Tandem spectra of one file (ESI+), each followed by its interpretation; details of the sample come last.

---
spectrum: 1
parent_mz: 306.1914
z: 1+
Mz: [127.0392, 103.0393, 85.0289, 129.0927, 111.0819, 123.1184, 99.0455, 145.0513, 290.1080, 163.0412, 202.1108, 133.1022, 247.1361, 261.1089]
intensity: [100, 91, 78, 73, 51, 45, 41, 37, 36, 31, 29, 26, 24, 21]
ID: Tentative composition C14H28NO6+. Retention time: 155 s.

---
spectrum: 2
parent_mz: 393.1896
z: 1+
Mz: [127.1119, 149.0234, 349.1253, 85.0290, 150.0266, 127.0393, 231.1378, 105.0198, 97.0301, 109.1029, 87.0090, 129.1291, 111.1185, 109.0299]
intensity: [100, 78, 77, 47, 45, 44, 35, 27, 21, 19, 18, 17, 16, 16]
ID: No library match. No confident formula. Losses from the precursor: C6H10O5 to 231.1378. Low-mass fragments fit 127.0393 C6H7O3+, 85.0290 C4H5O2+. Retention time: 162 s.

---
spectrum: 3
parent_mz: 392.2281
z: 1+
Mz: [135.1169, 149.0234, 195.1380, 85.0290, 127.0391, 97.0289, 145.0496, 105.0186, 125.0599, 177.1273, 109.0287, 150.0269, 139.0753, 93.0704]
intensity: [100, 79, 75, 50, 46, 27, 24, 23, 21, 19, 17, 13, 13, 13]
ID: [M+NH4]+ of C18H30O8; probably CCC=CCC1C(CC(=O)O)CCC1OC1OC(CO)C(O)C(O)C1O or a near isomer. Class: Fatty Acyls. (p = 0.71). Retention time: 173 s.
Chance of each structure for C18H30O8 [M+NH4]+: 35% CCC=CCC1C(CC(=O)O)CCC1OC1OC(CO)C(O)C(O)C1O; 6% CCC=CCC1CCC(OC2OC(CO)C(O)C(O)C2O)C1CC(=O)O; 59% other
Fragment ions: 85.0290 = C4H5O2+; 93.0704 = C7H9+; 97.0289 = C5H5O2+; 105.0186 = C3H5O4+; 109.0287 = C6H5O2+; 125.0599 = C7H9O2+; 127.0391 = C6H7O3+; 135.1169 = C10H15+; 139.0753 = C8H11O2+; 145.0496 = C6H9O4+; 149.0234 = C8H5O3+; 177.1273 = C12H17O+; 195.1380 = C12H19O2+ loss of C6H15NO6

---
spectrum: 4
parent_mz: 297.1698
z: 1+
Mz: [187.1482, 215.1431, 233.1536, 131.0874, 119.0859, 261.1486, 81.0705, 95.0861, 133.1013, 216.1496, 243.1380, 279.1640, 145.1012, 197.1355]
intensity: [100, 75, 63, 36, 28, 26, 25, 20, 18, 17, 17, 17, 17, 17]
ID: Likely formula C16H24O5 ([M+H]+, ion C16H25O5+). (p = 0.86). Retention time: 162 s.
Chance of each structure for C16H24O5 [M+H]+: 7% C=C1C(O)CC2C(C)(C(=O)O)CCCC2(C)C1CC(=O)O; 5% Asperolide C, CC1(C(=O)O)CCCC2(C)C3CC(=O)OC3(CO)CCC12; 88% other
Fragment ions: 81.0705 = C6H9+; 95.0861 = C7H11+; 119.0859 = C9H11+ loss of C7H14O5; 133.1013 = C10H13+ loss of C6H12O5; 145.1012 = C11H13+ loss of C5H12O5; 187.1482 = C14H19+ loss of C2H6O5; 215.1431 = C15H19O+ loss of CH6O4; 233.1536 = C15H21O2+ loss of CH2O2 + H2O; 243.1380 = C16H19O2+ loss of 3 H2O; 261.1486 = C16H21O3+ loss of 2 H2O

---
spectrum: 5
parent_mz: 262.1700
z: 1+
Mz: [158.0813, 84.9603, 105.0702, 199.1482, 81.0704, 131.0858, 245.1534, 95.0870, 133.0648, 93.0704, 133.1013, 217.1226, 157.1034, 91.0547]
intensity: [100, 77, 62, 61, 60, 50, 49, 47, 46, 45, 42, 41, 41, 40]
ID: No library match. No confident formula. Low-mass fragments fit 81.0704 C6H9+. Retention time: 148 s.

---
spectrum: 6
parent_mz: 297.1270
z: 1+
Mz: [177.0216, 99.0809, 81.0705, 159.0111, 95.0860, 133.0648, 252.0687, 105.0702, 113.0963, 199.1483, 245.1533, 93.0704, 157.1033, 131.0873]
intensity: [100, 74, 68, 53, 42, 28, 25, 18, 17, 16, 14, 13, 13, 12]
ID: Tentative composition C14H21N2O3S+. This spectrum alone may not be enough to confirm it. (p = 0.64). Retention time: 152 s.
Chance of each structure for C14H20N2O3S [M+H]+: 17% H-Met-Phe-OH, CSCCC(N)C(=O)NC(Cc1ccccc1)C(=O)O; 83% other
Fragment ions: 81.0705 = C6H9+; 93.0704 = C7H9+; 95.0860 = C7H11+; 99.0809 = C6H11O+ loss of C8H10N2O2S; 105.0702 = C8H9+ loss of C6H12N2O3S; 113.0963 = C7H13O+ loss of C7H8N2O2S; 133.0648 = C9H9O+ loss of C5H12N2O2S; 159.0111 = C6H7O3S+ loss of C8H14N2; 252.0687 = C12H14NO3S+ loss of C2H7N

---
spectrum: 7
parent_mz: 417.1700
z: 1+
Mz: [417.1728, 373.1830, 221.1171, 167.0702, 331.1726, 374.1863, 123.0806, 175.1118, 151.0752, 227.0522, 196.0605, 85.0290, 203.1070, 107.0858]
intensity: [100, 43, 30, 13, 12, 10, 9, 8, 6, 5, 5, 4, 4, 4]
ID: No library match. Formula candidates: C14H29N2O12+ (score 0.09, explains 91%). Low-mass fragments fit 107.0858 C8H11+, 85.0290 C4H5O2+. Retention time: 152 s.

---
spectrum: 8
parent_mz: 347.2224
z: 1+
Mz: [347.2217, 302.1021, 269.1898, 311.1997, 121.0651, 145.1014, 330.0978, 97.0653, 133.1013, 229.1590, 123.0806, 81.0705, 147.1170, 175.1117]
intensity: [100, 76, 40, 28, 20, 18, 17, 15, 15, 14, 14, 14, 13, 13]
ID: The ion is C21H31O4+. (p = 0.99). Retention time: 163 s.
Chance of each structure for C21H30O4 [M+H]+: 10% 21-Deoxycortisol, CC(=O)C1(O)CCC2C3CCC4=CC(=O)CCC4(C)C3C(O)CC21C; 6% CC(=O)C1CCC2(O)C3C(O)CC4=CC(=O)CCC4(C)C3CCC12C; 4% 11alpha,15alpha-Dihydroxypregn-4-ene-3,20-dione, CC(=O)C1CC(O)C2C3CCC4=CC(=O)CCC4(C)C3C(O)CC12C; 80% other
Fragment ions: 81.0705 = C6H9+; 97.0653 = C6H9O+; 121.0651 = C8H9O+; 123.0806 = C8H11O+; 133.1013 = C10H13+; 145.1014 = C11H13+; 147.1170 = C11H15+; 175.1117 = C12H15O+ loss of C9H16O3; 229.1590 = C16H21O+ loss of C5H10O3; 269.1898 = C19H25O+ loss of C2H6O3; 311.1997 = C21H27O2+ loss of 2 H2O; 347.2217 = C21H31O4+ (precursor)

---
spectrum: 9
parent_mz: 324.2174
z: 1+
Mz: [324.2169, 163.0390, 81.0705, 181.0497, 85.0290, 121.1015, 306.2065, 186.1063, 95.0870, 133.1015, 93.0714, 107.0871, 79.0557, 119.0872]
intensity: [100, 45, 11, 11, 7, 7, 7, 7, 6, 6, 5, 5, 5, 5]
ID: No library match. Formula candidates: C18H30NO4+ (score 0.87, explains 46%). The first would be C18H29NO4 as [M+H]+. Under C18H30NO4+: fragment formulas: 306.2065 C18H28NO3+, 181.0497 C9H9O4+, 163.0390 C9H7O3+, 133.1015 C10H13+, 121.1015 C9H13+, 85.0290 C4H5O2+, 81.0705 C6H9+. Losses from the precursor: H2O to 306.2065. Retention time: 167 s.

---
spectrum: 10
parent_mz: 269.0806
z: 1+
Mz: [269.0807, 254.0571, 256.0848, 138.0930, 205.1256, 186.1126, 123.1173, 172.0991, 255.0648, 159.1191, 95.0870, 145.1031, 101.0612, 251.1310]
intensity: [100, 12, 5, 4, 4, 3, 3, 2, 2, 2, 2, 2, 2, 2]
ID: Tentative composition C16H13O4+. Retention time: 167 s.

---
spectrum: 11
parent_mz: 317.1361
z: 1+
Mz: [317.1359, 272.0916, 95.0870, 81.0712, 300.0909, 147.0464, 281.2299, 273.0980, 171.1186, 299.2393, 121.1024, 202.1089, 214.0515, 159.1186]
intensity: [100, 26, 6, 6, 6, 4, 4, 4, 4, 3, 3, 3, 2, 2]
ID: Tentative composition C16H22NaO5+. Another ion of the same compound would help confirm this. Retention time: 170 s.

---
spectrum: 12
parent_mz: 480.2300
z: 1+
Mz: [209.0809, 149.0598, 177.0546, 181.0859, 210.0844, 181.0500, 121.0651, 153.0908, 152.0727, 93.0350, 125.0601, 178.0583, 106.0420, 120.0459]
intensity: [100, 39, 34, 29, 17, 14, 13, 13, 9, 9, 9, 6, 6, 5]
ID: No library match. No confident formula. Low-mass fragments fit 125.0601 C7H9O2+, 121.0651 C8H9O+. Retention time: 157 s.

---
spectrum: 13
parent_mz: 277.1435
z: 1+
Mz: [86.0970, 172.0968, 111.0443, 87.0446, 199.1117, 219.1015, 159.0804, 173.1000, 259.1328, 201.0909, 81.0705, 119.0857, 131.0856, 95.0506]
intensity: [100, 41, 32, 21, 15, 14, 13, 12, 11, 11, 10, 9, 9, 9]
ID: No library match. No confident formula. Losses from the precursor: H2O to 259.1328. Low-mass fragments fit 131.0856 C10H11+, 119.0857 C9H11+, 111.0443 C6H7O2+, 87.0446 C4H7O2+, 86.0970 C5H12N+, 81.0705 C6H9+. Retention time: 163 s.

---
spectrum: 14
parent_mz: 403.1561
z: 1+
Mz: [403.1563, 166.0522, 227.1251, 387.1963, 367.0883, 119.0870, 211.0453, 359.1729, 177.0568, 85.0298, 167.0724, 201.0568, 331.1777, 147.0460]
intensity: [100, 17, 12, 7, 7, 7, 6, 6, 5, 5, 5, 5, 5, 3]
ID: The ion is C16H28NaO10+. Another ion of the same compound would help confirm this. Retention time: 168 s.

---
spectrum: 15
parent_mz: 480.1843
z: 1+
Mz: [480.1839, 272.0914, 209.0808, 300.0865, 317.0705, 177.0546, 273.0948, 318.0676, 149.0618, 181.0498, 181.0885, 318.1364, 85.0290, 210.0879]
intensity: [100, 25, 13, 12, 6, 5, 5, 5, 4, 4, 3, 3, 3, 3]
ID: Likely formula C21H31NO10 ([M+Na]+, ion C21H31NNaO10+). Another ion of the same compound would help confirm this. (p = 0.87). Retention time: 165 s.
Fragment ions: 85.0290 = C4H5O2+; 177.0546 = C10H9O3+; 181.0498 = C9H9O4+; 181.0885 = C13H11N+•; 209.0808 = C11H13O4+; 272.0914 = C13H15NNaO4+; 300.0865 = C14H15NNaO5+ loss of C7H16O5; 480.1839 = C21H31NNaO10+ (precursor)

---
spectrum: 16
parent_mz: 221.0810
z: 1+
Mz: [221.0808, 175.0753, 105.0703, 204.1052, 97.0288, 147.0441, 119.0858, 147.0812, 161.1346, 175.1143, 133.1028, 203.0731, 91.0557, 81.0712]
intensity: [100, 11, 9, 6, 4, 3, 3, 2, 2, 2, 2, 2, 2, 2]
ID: Tentative composition C12H13O4+. Retention time: 161 s.

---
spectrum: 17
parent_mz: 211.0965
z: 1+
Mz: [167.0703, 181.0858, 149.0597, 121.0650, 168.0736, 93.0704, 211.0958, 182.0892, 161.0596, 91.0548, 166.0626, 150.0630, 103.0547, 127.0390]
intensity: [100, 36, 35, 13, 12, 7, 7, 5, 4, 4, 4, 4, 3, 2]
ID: The ion is C11H15O4+. A better scan would help confirm this. (p = 0.97). Retention time: 151 s.
Fragment ions: 91.0548 = C7H7+ loss of C4H8O4; 93.0704 = C7H9+ loss of C4H6O4; 121.0650 = C8H9O+ loss of C3H6O3; 149.0597 = C9H9O2+ loss of C2H6O2; 161.0596 = C10H9O2+ loss of CH6O2; 167.0703 = C9H11O3+ loss of C2H4O; 181.0858 = C10H13O3+ loss of CH2O; 211.0958 = C11H15O4+ (precursor)

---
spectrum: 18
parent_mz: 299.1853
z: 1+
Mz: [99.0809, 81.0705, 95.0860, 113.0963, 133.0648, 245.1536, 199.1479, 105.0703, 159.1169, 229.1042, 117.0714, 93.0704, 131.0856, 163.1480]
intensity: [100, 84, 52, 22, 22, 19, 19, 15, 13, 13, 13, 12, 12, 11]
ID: Tentative composition C16H27O5+. (p = 0.81). Retention time: 154 s.
Fragment ions: 81.0705 = C6H9+; 93.0704 = C7H9+; 95.0860 = C7H11+; 99.0809 = C6H11O+; 105.0703 = C8H9+ loss of C8H18O5; 113.0963 = C7H13O+ loss of C9H14O4; 131.0856 = C10H11+ loss of C6H16O5; 133.0648 = C9H9O+ loss of C7H18O4; 159.1169 = C12H15+ loss of C4H12O5; 163.1480 = C12H19+ loss of C4H8O5; 199.1479 = C15H19+ loss of CH8O5; 245.1536 = C16H21O2+ loss of 3 H2O

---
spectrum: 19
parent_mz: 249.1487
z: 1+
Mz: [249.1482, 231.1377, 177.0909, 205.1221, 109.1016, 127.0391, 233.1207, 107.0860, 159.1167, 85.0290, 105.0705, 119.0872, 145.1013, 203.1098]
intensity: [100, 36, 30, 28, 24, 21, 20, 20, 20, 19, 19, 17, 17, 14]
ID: The ion is C15H21O3+. Retention time: 160 s.

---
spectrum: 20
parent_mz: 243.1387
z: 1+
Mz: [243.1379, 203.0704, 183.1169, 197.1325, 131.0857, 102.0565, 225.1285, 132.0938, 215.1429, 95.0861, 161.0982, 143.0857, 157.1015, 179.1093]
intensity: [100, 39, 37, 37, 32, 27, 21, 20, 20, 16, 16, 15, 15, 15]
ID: Tentative composition C16H19O2+. (p = 0.82). Retention time: 169 s.
Fragment ions: 95.0861 = C7H11+ loss of C9H8O2; 131.0857 = C10H11+ loss of C6H8O2; 132.0938 = C10H12+•; 143.0857 = C11H11+ loss of C5H8O2; 157.1015 = C12H13+ loss of C4H6O2; 183.1169 = C14H15+ loss of C2H4O2; 197.1325 = C15H17+ loss of CH2O2; 215.1429 = C15H19O+ loss of CO; 225.1285 = C16H17O+ loss of H2O; 243.1379 = C16H19O2+ (precursor)

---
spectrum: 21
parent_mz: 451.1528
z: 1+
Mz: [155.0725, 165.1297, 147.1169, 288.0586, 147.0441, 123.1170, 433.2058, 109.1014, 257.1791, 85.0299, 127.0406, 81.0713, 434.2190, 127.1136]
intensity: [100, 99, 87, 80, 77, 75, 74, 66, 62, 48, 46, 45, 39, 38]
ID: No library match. No confident formula. Low-mass fragments fit 147.1169 C11H15+, 123.1170 C9H15+, 109.1014 C8H13+. Retention time: 168 s.

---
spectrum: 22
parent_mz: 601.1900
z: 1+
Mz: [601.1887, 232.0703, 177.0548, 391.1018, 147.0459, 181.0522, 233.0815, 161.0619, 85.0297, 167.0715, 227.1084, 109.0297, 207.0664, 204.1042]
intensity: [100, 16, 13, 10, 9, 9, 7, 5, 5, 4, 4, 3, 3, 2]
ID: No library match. No confident formula. Low-mass fragments fit 167.0715 C9H11O3+. Retention time: 172 s.

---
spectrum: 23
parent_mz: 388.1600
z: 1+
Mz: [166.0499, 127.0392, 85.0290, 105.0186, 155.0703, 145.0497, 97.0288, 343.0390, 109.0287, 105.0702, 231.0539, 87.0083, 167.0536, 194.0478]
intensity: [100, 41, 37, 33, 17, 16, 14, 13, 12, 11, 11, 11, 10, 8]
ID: The ion is C17H26NO9+. Class: Organooxygen compounds. A better scan would help confirm this. (p = 0.96). Retention time: 156 s.
Fragment ions: 85.0290 = C4H5O2+; 87.0083 = C3H3O3+; 97.0288 = C5H5O2+; 105.0186 = C3H5O4+; 105.0702 = C8H9+; 109.0287 = C6H5O2+; 127.0392 = C6H7O3+; 145.0497 = C6H9O4+; 155.0703 = C8H11O3+; 166.0499 = C8H8NO3+

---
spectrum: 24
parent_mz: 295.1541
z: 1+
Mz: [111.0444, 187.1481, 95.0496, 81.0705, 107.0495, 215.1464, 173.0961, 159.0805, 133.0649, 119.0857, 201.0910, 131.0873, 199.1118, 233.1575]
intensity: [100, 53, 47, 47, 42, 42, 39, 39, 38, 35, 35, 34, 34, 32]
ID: Tentatively CC(=O)CCCC=CC1CC(=O)CC1C(O)C=CC(=O)O (C16H22O5, [M+H]+). (p = 0.51). Retention time: 164 s.
Chance of each structure for C16H22O5 [M+H]+: 51% CC(=O)CCCC=CC1CC(=O)CC1C(O)C=CC(=O)O; 49% other
Fragment ions: 81.0705 = C6H9+; 95.0496 = C6H7O+; 107.0495 = C7H7O+ loss of C9H16O4; 111.0444 = C6H7O2+ loss of C10H16O3; 119.0857 = C9H11+ loss of C7H12O5; 133.0649 = C9H9O+ loss of C7H14O4; 159.0805 = C11H11O+ loss of C5H12O4; 173.0961 = C12H13O+ loss of C4H10O4; 187.1481 = C14H19+ loss of C2H4O5; 199.1118 = C14H15O+ loss of C2H8O4; 201.0910 = C13H13O2+ loss of C3H10O3

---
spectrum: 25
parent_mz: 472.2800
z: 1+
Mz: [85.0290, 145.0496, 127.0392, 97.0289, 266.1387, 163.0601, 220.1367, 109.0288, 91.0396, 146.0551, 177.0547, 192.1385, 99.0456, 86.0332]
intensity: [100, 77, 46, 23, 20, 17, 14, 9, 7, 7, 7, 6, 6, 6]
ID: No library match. No confident formula. Low-mass fragments fit 109.0288 C6H5O2+, 97.0289 C5H5O2+, 91.0396 C3H7O3+, 85.0290 C4H5O2+. Retention time: 173 s.

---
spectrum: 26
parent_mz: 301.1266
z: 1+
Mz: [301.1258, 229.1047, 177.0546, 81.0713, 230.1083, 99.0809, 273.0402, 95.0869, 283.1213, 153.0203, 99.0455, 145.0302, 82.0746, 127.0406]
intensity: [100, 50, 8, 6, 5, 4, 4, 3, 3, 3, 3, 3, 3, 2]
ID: Likely formula C12H22O7 ([M+Na]+, ion C12H22NaO7+). A better scan would help confirm this. (p = 0.84). Retention time: 151 s.
Fragment ions: 99.0809 = C6H11O+; 177.0546 = C10H9O3+ loss of C2H13NaO4; 229.1047 = C9H18NaO5+ loss of C3H4O2; 301.1258 = C12H22NaO7+ (precursor)

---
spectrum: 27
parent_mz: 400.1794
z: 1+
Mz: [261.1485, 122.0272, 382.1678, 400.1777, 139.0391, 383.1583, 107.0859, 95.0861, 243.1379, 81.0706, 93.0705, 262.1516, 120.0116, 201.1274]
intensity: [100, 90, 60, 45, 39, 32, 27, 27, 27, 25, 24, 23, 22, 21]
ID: Likely formula C19H29NO6S ([M+H]+, ion C19H30NO6S+). (p = 0.77). Retention time: 164 s.
Chance of each structure for C19H29NO6S [M+H]+: 11% CC1CCCC=CC2CC(=O)CC2C(O)C(SCC(N)C(=O)O)CC(=O)O1 (in silico); 4% CC1(C)C(O)CCC2(C)C1CC(=O)CC21OC(=O)CC1SCC(N)C(=O)O (in silico); 85% other
Fragment ions: 81.0706 = C6H9+; 93.0705 = C7H9+; 95.0861 = C7H11+; 107.0859 = C8H11+; 120.0116 = C3H6NO2S+; 122.0272 = C3H8NO2S+; 139.0391 = C7H7O3+; 201.1274 = C14H17O+ loss of C5H13NO5S; 243.1379 = C16H19O2+ loss of C3H11NO4S; 261.1485 = C16H21O3+ loss of C3H9NO3S; 382.1678 = C19H28NO5S+ loss of H2O; 400.1777 = C19H30NO6S+ (precursor)

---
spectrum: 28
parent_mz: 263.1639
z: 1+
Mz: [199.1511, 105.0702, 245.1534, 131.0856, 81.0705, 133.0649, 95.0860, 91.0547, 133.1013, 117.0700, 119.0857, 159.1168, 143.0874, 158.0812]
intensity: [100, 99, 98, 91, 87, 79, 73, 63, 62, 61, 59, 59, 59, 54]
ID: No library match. No confident formula. Losses from the precursor: H2O to 245.1534. Low-mass fragments fit 159.1168 C12H15+, 133.1013 C10H13+, 131.0856 C10H11+, 119.0857 C9H11+, 117.0700 C9H9+, 105.0702 C8H9+, 95.0860 C7H11+, 91.0547 C7H7+, 81.0705 C6H9+. Retention time: 154 s.

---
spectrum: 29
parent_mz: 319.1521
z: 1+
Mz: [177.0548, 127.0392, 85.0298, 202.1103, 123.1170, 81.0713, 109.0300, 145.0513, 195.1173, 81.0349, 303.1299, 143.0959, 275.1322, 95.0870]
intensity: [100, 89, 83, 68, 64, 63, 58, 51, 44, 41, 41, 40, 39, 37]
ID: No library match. No confident formula. Low-mass fragments fit 123.1170 C9H15+. Retention time: 160 s.

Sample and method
Species: Zea mays
Mass spectrometer: Q-Exactive
Study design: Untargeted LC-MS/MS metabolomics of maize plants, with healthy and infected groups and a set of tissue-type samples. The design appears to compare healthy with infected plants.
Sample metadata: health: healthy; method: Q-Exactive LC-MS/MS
Project: 3D-Maize I
Repository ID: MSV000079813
